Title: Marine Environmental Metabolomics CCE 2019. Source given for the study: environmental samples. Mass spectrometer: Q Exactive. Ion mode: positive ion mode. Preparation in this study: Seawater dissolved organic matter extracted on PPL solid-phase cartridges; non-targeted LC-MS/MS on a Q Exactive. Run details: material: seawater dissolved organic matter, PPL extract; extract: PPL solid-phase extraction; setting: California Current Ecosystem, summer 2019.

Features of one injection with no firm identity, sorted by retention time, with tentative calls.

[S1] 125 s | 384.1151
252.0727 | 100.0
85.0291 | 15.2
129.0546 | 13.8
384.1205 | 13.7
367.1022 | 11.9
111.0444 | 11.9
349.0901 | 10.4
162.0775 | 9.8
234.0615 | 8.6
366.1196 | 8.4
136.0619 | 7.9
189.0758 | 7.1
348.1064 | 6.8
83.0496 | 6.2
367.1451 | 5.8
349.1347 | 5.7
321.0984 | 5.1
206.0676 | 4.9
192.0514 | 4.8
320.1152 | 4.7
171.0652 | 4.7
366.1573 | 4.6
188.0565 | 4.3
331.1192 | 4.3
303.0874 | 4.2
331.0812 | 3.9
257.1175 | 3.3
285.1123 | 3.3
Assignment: [M+H]+ of C14H17N5O8; best candidate, uncertain: S-N6-succinyladenosine, O=C(O)CC(Nc1ncnc2c1ncn2C1OC(CO)C(O)C1O)C(=O)O.
Peak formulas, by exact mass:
  384.1205 = C14H18N5O8+ precursor
  252.0727 = C9H10N5O4+
  234.0615 = C8H12NO7+
  206.0676 = C8H8N5O2+
  189.0758 = C8H13O5+
  171.0652 = C8H11O4+
  136.0619 = C5H6N5+
  129.0546 = C6H9O3+
  111.0444 = C6H7O2+
  85.0291 = C4H5O2+
  83.0496 = C5H7O+
Possible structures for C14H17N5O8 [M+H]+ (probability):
  S-N6-succinyladenosine, O=C(O)CC(Nc1ncnc2c1ncn2C1OC(CO)C(O)C1O)C(=O)O 0.57
  something else 0.43

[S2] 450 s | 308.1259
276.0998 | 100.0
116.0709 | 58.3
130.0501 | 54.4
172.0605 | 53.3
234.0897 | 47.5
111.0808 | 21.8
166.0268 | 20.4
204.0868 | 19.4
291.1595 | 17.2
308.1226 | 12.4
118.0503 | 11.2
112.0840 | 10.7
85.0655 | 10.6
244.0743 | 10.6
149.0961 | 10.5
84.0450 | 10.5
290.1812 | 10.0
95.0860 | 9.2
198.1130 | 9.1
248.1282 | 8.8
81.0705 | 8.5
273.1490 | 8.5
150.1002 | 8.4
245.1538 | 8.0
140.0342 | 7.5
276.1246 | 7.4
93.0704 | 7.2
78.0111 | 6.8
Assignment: Mass differences fit CH4O to 276.0998. Low-mass fragments fit 149.0961 C10H13O+, 140.0342 C6H6NO3+, 130.0501 C5H8NO3+, 118.0503 C4H8NO3+, 116.0709 C5H10NO2+, 111.0808 C7H11O+, 95.0860 C7H11+, 93.0704 C7H9+, 85.0655 C5H9O+, 84.0450 C4H6NO+, 81.0705 C6H9+. No formula scored well. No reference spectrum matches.

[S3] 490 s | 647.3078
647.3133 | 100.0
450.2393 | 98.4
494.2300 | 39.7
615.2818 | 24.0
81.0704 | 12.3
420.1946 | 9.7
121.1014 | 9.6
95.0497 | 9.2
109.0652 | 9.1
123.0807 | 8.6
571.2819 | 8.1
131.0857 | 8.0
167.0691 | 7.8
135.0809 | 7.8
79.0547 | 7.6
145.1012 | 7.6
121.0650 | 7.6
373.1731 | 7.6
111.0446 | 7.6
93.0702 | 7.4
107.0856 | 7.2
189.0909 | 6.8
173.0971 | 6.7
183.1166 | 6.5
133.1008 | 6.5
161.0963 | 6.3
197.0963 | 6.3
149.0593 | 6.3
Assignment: Mass differences fit CH4O to 615.2818. Low-mass fragments fit 135.0809 C9H11O+, 131.0857 C10H11+, 123.0807 C8H11O+, 121.1014 C9H13+, 121.0650 C8H9O+, 111.0446 C6H7O2+, 109.0652 C7H9O+, 107.0856 C8H11+, 95.0497 C6H7O+, 93.0702 C7H9+, 81.0704 C6H9+, 79.0547 C6H7+. Candidate ion formulas, none certain: C35H43N4O8+ 0.08. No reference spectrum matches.

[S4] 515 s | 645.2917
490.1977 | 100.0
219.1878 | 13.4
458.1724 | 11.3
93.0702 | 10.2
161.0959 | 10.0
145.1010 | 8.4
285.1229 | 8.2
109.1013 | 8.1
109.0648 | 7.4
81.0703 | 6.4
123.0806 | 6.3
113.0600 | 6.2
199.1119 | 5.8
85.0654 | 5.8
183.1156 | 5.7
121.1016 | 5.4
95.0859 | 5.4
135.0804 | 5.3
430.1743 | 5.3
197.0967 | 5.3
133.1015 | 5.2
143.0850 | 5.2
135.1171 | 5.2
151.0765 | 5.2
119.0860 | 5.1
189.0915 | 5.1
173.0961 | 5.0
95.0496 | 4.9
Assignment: Low-mass fragments fit 135.1171 C10H15+, 135.0804 C9H11O+, 123.0806 C8H11O+, 121.1016 C9H13+, 119.0860 C9H11+, 113.0600 C6H9O2+, 109.1013 C8H13+, 109.0648 C7H9O+, 95.0859 C7H11+, 93.0702 C7H9+, 85.0654 C5H9O+, 81.0703 C6H9+. Candidate ion formulas, none certain: C30H52ClNaO9P+ 0.17. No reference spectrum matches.

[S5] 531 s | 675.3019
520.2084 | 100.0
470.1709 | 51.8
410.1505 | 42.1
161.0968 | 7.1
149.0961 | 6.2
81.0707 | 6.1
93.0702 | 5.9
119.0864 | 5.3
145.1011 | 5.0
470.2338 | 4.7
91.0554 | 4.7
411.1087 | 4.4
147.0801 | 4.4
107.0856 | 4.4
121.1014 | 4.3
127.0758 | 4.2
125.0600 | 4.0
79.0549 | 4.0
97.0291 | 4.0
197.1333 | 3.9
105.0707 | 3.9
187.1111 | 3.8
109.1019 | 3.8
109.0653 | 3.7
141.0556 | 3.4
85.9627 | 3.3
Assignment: Low-mass fragments fit 149.0961 C10H13O+, 119.0864 C9H11+, 93.0702 C7H9+, 81.0707 C6H9+. Candidate ion formulas, none certain: C36H43N4O9+ 0.08. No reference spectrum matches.

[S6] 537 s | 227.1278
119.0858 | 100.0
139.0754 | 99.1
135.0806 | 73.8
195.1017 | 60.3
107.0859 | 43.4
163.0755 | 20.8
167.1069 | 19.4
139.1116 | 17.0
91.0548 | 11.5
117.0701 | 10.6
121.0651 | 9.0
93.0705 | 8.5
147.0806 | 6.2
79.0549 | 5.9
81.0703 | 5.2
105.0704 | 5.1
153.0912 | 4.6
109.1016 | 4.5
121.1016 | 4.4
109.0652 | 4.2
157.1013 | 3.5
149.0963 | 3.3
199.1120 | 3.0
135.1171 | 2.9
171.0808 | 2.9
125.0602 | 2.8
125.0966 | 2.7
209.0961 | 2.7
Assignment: Likely formula C12H18O4 ([M+H]+, ion C12H19O4+).
Peak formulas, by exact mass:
  195.1017 = C11H15O3+ (loss of CH4O)
  167.1069 = C10H15O2+ (loss of C2H4O2)
  163.0755 = C10H11O2+ (loss of C2H8O2)
  153.0912 = C9H13O2+ (loss of C3H6O2)
  147.0806 = C10H11O+ (loss of C2H8O3)
  139.1116 = C9H15O+ (loss of C3H4O3)
  139.0754 = C8H11O2+ (loss of C4H8O2)
  135.0806 = C9H11O+ (loss of C3H8O3)
  121.1016 = C9H13+
  121.0651 = C8H9O+
  119.0858 = C9H11+
  117.0701 = C9H9+
  109.1016 = C8H13+
  109.0652 = C7H9O+
  107.0859 = C8H11+
  105.0704 = C8H9+
  93.0705 = C7H9+
  91.0548 = C7H7+
  81.0703 = C6H9+
  79.0549 = C6H7+

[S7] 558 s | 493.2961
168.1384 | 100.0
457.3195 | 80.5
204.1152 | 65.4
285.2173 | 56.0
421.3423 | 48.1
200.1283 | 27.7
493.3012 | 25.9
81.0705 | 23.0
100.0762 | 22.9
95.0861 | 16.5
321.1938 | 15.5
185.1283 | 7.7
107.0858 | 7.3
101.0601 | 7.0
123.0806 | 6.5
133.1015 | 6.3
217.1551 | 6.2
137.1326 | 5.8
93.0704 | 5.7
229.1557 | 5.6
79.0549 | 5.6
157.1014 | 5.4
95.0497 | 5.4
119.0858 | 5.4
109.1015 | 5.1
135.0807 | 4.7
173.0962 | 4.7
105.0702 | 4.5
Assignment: Mass differences fit HCl to 457.3195. Low-mass fragments fit 168.1384 C10H18NO+, 137.1326 C10H17+, 123.0806 C8H11O+, 119.0858 C9H11+, 109.1015 C8H13+, 107.0858 C8H11+, 101.0601 C5H9O2+, 100.0762 C5H10NO+, 95.0861 C7H11+, 95.0497 C6H7O+, 93.0704 C7H9+, 81.0705 C6H9+, 79.0549 C6H7+. No formula scored well. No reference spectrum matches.

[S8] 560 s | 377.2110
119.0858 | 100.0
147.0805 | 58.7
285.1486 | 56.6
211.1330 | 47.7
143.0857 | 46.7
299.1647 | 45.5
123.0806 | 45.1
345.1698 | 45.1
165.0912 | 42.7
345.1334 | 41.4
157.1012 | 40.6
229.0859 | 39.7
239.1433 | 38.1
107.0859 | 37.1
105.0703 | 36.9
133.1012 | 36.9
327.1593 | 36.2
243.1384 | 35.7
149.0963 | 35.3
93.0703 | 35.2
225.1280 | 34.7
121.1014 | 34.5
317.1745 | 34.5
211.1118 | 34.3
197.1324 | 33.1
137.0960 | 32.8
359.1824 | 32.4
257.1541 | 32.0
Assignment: [M+H]+ of C25H28O3; best candidate, uncertain: Etofenprox, CCOc1ccc(C(C)(C)COCc2cccc(Oc3ccccc3)c2)cc1.
Peak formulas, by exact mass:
  299.1647 = C19H23O3+ (loss of C6H6)
  285.1486 = C18H21O3+ (loss of C7H8)
  257.1541 = C17H21O2+
  243.1384 = C16H19O2+
  239.1433 = C17H19O+
  229.0859 = C14H13O3+
  225.1280 = C16H17O+
  211.1330 = C12H19O3+
  211.1118 = C15H15O+
  197.1324 = C15H17+
  165.0912 = C10H13O2+
  149.0963 = C10H13O+
  147.0805 = C10H11O+
  143.0857 = C11H11+
  137.0960 = C9H13O+
  123.0806 = C8H11O+
  121.1014 = C9H13+
  119.0858 = C9H11+
  107.0859 = C8H11+
  105.0703 = C8H9+
  93.0703 = C7H9+
Possible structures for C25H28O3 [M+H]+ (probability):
  Etofenprox, CCOc1ccc(C(C)(C)COCc2cccc(Oc3ccccc3)c2)cc1 0.56
  something else 0.44

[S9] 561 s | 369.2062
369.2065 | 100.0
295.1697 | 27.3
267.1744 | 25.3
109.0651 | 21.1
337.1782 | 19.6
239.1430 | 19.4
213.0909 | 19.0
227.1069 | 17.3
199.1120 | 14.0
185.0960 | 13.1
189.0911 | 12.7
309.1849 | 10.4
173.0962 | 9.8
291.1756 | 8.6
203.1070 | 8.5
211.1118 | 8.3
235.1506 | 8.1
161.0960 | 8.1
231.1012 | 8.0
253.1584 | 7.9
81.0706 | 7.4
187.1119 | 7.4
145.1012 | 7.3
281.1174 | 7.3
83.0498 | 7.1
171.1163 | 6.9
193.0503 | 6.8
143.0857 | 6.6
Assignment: Best ion formula, uncertain: C23H29O4+.
Peak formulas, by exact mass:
  369.2065 = C23H29O4+ precursor
  309.1849 = C21H25O2+ (loss of C2H4O2)
  295.1697 = C20H23O2+ (loss of C3H6O2)
  291.1756 = C21H23O+ (loss of C2H6O3)
  281.1174 = C18H17O3+ (loss of C5H12O)
  267.1744 = C19H23O+
  253.1584 = C18H21O+
  239.1430 = C17H19O+
  231.1012 = C14H15O3+
  227.1069 = C15H15O2+
  213.0909 = C14H13O2+
  211.1118 = C15H15O+
  203.1070 = C13H15O2+
  199.1120 = C14H15O+
  193.0503 = C10H9O4+
  189.0911 = C12H13O2+
  187.1119 = C13H15O+
  185.0960 = C13H13O+
  171.1163 = C13H15+
  161.0960 = C11H13O+
  143.0857 = C11H11+
  109.0651 = C7H9O+
  83.0498 = C5H7O+
  81.0706 = C6H9+
Possible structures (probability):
  Anecortave acetate, CC(=O)OCC(=O)C1(O)CCC2C3CCC4=CC(=O)CCC4(C)C3=CCC21C as [M+H-H2O]+ 0.27
  CC12CCC(=O)C=C1C1CC1C1C3CCC4(CCC(=O)O4)C3(C)CC3OC312 as [M+H]+ 0.03
  something else 0.70

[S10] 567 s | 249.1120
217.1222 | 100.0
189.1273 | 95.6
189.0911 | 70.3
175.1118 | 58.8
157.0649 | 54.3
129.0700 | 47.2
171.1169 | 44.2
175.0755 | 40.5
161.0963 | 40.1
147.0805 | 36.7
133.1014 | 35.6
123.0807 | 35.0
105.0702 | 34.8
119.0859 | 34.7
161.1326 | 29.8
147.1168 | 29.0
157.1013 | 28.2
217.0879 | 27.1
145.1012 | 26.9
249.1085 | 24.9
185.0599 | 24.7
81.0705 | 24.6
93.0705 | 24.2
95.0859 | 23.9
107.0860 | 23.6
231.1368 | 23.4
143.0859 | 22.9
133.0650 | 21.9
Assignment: The ion is C14H17O4+.
Peak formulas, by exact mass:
  189.0911 = C12H13O2+ (loss of C2H4O2)
  185.0599 = C12H9O2+ (loss of C2H8O2)
  175.1118 = C12H15O+ (loss of C2H2O3)
  175.0755 = C11H11O2+ (loss of C3H6O2)
  171.1169 = C13H15+ (loss of CH2O4)
  161.1326 = C12H17+ (loss of C2O4)
  161.0963 = C11H13O+ (loss of C3H4O3)
  157.0649 = C11H9O+ (loss of C3H8O3)
  147.1168 = C11H15+
  147.0805 = C10H11O+
  143.0859 = C11H11+
  133.0650 = C9H9O+
  129.0700 = C10H9+
  123.0807 = C8H11O+
  119.0859 = C9H11+
  107.0860 = C8H11+
  105.0702 = C8H9+
  95.0859 = C7H11+
  93.0705 = C7H9+
  81.0705 = C6H9+

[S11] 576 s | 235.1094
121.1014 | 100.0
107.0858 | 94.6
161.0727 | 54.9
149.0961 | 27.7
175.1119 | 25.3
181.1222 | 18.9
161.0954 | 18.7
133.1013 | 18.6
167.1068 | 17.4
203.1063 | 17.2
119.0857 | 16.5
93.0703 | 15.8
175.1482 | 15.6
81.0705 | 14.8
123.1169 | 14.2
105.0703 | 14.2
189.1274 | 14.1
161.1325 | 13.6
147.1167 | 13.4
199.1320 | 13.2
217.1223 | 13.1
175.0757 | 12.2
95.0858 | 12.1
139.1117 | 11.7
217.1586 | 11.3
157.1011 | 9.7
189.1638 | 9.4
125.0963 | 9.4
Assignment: Best ion formula, uncertain: C11H20ClO3+.
Peak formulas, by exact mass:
  181.1222 = C11H17O2+ (loss of H3ClO)
  167.1068 = C10H15O2+ (loss of CH5ClO)
  161.0727 = C8H14ClO+ (loss of C3H6O2)
  149.0961 = C10H13O+ (loss of CH7ClO2)
  147.1167 = C11H15+ (loss of H5ClO3)
  139.1117 = C9H15O+ (loss of C2H5ClO2)
  125.0963 = C8H13O+
  123.1169 = C9H15+
  121.1014 = C9H13+
  119.0857 = C9H11+
  107.0858 = C8H11+
  105.0703 = C8H9+
  95.0858 = C7H11+
  93.0703 = C7H9+
  81.0705 = C6H9+

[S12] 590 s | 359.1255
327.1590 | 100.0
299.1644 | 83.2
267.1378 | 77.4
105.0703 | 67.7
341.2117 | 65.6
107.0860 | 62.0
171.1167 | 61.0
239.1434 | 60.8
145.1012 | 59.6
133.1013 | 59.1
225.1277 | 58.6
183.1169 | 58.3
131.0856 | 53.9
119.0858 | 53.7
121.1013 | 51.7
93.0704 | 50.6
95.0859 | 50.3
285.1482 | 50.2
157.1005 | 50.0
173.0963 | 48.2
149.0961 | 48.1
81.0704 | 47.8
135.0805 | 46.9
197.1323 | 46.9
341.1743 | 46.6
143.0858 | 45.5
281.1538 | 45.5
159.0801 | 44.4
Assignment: Best ion formula, uncertain: C17H24ClO6+.
Peak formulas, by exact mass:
  225.1277 = C16H17O+
  197.1323 = C15H17+
  183.1169 = C14H15+
  171.1167 = C13H15+
  159.0801 = C11H11O+
  149.0961 = C10H13O+
  143.0858 = C11H11+
  135.0805 = C9H11O+
  131.0856 = C10H11+
  121.1013 = C9H13+
  119.0858 = C9H11+
  107.0860 = C8H11+
  105.0703 = C8H9+
  95.0859 = C7H11+
  93.0704 = C7H9+
  81.0704 = C6H9+
Possible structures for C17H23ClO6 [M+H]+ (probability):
  CC1=CC2OC3C(O)C(OC(=O)CCl)C(C)(C2(CO)CC1)C31CO1 0.38
  something else 0.62

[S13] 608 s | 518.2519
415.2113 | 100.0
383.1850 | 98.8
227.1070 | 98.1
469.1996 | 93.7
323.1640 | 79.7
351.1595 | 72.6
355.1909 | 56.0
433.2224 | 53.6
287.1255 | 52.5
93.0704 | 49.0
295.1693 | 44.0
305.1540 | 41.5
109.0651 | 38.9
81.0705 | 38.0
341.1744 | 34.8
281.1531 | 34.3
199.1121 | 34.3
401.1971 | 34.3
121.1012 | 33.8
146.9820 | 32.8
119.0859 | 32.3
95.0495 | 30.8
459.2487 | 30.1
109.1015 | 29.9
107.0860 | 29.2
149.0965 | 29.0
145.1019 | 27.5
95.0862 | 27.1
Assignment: Low-mass fragments fit 149.0965 C10H13O+, 121.1012 C9H13+, 119.0859 C9H11+, 109.1015 C8H13+, 109.0651 C7H9O+, 107.0860 C8H11+, 95.0862 C7H11+, 95.0495 C6H7O+, 93.0704 C7H9+, 81.0705 C6H9+. No formula scored well. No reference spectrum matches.

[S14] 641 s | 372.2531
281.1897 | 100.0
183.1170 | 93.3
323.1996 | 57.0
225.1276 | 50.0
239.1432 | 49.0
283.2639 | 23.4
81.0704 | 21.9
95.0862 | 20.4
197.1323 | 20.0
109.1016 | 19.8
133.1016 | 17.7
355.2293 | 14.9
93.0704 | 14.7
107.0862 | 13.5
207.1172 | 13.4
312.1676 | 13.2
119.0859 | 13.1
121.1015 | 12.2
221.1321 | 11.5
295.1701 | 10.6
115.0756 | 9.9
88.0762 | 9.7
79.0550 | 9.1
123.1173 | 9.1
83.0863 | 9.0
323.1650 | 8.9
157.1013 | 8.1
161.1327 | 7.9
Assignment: Likely formula C23H30O3 ([M+NH4]+, ion C23H34NO3+).
Peak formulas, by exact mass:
  295.1701 = C20H23O2+ (loss of C3H11NO)
  281.1897 = C20H25O+ (loss of C3H9NO2)
  239.1432 = C17H19O+
  225.1276 = C16H17O+
  197.1323 = C15H17+
  183.1170 = C14H15+
  161.1327 = C12H17+
  123.1173 = C9H15+
  121.1015 = C9H13+
  119.0859 = C9H11+
  115.0756 = C6H11O2+
  109.1016 = C8H13+
  107.0862 = C8H11+
  95.0862 = C7H11+
  93.0704 = C7H9+
  83.0863 = C6H11+
  81.0704 = C6H9+
  79.0550 = C6H7+
